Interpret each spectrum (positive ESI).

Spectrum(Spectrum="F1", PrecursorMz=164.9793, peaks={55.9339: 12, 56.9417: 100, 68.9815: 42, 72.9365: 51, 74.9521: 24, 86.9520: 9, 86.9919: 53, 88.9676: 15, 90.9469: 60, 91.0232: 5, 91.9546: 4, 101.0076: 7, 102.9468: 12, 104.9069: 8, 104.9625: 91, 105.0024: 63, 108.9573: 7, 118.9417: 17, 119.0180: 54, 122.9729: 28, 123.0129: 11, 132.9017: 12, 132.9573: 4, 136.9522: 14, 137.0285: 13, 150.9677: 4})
Likely inorganic or metal-containing ion. RT 17.9 min.

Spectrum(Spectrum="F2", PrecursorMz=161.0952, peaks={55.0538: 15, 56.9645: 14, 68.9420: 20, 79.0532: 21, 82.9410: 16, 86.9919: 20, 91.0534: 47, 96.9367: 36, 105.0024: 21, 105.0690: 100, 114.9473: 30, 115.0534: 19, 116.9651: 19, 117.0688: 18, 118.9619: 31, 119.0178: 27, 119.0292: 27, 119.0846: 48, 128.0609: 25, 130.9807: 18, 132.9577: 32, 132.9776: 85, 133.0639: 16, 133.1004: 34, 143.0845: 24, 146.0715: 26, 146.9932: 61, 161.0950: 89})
Ion formula C11H13O+; adduct and structure open. A better scan would help confirm this. RT 18.0 min.

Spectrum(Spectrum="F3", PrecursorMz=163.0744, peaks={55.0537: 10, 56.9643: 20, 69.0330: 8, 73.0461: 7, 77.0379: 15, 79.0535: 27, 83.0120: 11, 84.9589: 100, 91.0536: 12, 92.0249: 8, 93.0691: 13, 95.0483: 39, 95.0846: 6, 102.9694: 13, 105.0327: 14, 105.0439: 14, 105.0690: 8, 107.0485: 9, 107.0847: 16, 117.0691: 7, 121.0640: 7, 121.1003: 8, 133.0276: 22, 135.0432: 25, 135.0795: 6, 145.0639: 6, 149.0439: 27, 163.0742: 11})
Ion formula C10H11O2+; adduct and structure open. RT 18.6 min.
Candidates, with the chance of each: Allyl benzoate, C=CCOC(=O)c1ccccc1 as [M+H]+, p=0.08; Ethyl 2-methoxybenzoate, CCOC(=O)c1ccccc1OC as [M+H-H2O]+, p=0.06; something else, p=0.86
Peak assignments: 55.0537 = C4H7+; 69.0330 = C4H5O+ (C6H6O lost); 77.0379 = C6H5+ (C4H6O2 lost); 79.0535 = C6H7+ (C4H4O2 lost); 83.0120 = C4H3O2+ (C6H8 lost); 91.0536 = C7H7+ (C3H4O2 lost); 93.0691 = C7H9+ (C3H2O2 lost); 95.0483 = C6H7O+ (C4H4O lost); 105.0327 = C7H5O+ (C3H6O lost); 105.0690 = C8H9+ (C2H2O2 lost); 107.0485 = C7H7O+ (C3H4O lost); 107.0847 = C8H11+ (C2O2 lost); 117.0691 = C9H9+ (CH2O2 lost); 121.0640 = C8H9O+ (C2H2O lost); 133.0276 = C8H5O2+ (C2H6 lost); 135.0432 = C8H7O2+ (C2H4 lost); 135.0795 = C9H11O+ (CO lost); 145.0639 = C10H9O+ (H2O lost); 163.0742 = C10H11O2+ precursor

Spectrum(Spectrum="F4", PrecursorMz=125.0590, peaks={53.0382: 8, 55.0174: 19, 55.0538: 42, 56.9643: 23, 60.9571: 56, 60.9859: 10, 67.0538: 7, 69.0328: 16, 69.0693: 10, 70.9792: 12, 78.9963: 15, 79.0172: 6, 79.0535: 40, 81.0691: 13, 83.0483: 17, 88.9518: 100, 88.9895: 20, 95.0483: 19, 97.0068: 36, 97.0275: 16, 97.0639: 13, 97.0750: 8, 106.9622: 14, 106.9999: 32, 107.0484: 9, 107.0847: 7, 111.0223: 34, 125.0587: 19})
Tentative composition C7H9O2+. This ion alone may not settle the call. Some main peaks are unassigned, so the spectrum may be mixed. RT 18.8 min.

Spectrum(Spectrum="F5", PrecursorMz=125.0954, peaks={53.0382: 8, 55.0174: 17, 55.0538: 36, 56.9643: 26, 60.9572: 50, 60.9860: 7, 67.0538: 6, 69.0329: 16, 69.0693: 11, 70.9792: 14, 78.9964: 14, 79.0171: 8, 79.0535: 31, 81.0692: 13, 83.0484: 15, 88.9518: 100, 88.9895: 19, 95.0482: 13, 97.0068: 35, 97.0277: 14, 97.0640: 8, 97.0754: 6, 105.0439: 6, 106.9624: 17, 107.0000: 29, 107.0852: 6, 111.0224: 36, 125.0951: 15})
Tentative composition C8H13O+. Some main peaks are unassigned, so the spectrum may be mixed. RT 18.8 min.

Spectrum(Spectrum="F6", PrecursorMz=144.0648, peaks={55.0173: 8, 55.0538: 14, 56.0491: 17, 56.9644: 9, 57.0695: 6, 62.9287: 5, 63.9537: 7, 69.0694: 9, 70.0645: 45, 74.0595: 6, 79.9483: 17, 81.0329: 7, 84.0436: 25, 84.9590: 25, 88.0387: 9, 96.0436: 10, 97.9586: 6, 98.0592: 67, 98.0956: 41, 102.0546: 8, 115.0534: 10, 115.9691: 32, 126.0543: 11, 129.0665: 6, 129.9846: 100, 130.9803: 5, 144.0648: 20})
Ion formula C6H10NO3+; adduct and structure open. RT 19.0 min.

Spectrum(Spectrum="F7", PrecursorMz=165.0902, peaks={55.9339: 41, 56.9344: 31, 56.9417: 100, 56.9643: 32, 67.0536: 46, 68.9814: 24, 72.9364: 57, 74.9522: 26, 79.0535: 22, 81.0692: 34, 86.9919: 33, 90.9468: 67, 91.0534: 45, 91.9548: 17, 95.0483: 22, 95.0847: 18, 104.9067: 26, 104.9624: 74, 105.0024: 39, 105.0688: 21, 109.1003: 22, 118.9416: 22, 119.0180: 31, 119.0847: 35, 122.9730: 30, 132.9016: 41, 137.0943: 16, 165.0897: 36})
Tentative composition C10H13O2+. Some main peaks are unassigned, so the spectrum may be mixed. RT 19.4 min.

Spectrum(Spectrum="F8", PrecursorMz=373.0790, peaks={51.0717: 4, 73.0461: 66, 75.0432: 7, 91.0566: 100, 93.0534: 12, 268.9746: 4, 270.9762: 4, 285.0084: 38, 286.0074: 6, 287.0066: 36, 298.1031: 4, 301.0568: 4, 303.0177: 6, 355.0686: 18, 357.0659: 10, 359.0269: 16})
Likely siloxane background ion. RT 19.5 min.

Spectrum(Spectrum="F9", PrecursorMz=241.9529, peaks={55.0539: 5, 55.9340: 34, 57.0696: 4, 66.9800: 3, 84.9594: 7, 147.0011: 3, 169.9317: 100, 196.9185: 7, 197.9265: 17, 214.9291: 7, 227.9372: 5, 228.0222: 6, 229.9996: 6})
Likely inorganic or metal-containing ion. RT 19.6 min.

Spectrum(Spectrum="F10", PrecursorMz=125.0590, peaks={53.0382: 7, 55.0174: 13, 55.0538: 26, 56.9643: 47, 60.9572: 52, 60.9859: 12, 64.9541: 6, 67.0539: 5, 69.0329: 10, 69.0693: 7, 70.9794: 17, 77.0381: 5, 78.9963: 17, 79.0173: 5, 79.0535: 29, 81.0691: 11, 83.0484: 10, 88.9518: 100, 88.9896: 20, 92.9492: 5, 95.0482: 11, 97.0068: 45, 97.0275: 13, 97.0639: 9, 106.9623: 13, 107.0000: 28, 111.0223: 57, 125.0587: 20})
Tentative composition C7H9O2+. The call may need more than this one scan. Some main peaks are unassigned, so the spectrum may be mixed. RT 20.1 min.

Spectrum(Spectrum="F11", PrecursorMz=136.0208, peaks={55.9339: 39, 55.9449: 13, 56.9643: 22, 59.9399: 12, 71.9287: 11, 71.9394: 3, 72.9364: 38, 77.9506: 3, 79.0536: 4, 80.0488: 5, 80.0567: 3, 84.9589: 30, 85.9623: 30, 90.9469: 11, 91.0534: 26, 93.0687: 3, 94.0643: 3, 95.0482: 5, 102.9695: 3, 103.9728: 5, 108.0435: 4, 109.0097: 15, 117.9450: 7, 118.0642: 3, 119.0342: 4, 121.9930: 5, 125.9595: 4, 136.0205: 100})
Tentative composition C7H6NS+. The call may need more than this one scan. Some main peaks are unassigned, so the spectrum may be mixed. RT 20.2 min.

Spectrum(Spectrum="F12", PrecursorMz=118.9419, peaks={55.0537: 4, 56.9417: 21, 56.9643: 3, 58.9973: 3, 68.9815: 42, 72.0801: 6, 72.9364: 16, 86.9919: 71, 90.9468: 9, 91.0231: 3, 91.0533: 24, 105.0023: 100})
Mass differences fit CH2O2 to 72.9364. RT 20.4 min.

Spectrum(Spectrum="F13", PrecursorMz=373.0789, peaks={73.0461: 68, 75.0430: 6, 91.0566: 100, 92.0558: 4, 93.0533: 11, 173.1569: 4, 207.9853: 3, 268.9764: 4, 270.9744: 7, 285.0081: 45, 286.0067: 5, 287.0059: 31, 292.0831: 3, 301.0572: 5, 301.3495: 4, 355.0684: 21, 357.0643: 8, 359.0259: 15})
Likely siloxane background ion. RT 20.4 min.

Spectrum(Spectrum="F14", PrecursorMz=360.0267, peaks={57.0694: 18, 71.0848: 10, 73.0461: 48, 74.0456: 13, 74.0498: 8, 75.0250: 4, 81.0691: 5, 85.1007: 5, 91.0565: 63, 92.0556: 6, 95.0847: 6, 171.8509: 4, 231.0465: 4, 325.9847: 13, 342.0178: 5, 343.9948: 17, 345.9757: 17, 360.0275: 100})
Fragments with one fitting formula: 95.0847 C7H11+, 85.1007 C6H13+, 81.0691 C6H9+, 71.0848 C5H11+, 57.0694 C4H9+. RT 20.6 min.

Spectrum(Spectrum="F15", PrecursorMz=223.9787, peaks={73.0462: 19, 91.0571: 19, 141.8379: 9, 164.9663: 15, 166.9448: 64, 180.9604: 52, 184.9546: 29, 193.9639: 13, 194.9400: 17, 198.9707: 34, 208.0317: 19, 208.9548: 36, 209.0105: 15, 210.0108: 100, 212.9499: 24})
Likely inorganic or metal-containing ion. RT 20.9 min.

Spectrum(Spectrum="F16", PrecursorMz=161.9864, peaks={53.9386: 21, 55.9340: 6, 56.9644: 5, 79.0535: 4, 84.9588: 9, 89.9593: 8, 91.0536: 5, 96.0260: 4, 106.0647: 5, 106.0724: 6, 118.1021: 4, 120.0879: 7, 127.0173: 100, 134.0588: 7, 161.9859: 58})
Tentatively 3,4-dichloroaniline, Nc1ccc(Cl)c(Cl)c1 (C6H5Cl2N, [M+H]+). Likely class: Benzene and substituted derivatives. RT 21.8 min.
Candidates for C6H5Cl2N [M+H]+, with the chance of each: 3,4-dichloroaniline, Nc1ccc(Cl)c(Cl)c1, p=0.69; 2,5-Dichloroaniline, Nc1cc(Cl)ccc1Cl, p=0.03; 3,5-Dichloroaniline, Nc1cc(Cl)cc(Cl)c1, p=0.03; something else, p=0.25
Peak assignments: 127.0173 = C6H6ClN+•; 161.9859 = C6H6Cl2N+ precursor

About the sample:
Source: Homo sapiens
Mass spectrometer: Orbitrap Fusion Lumos
Study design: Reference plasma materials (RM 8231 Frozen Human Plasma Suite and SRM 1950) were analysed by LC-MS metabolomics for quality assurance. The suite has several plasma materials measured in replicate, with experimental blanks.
Extract: cold ethanol protein precipitation
Method: C18 HSS T3, positive mode
Material: plasma (NIST SRM 1950)
Title: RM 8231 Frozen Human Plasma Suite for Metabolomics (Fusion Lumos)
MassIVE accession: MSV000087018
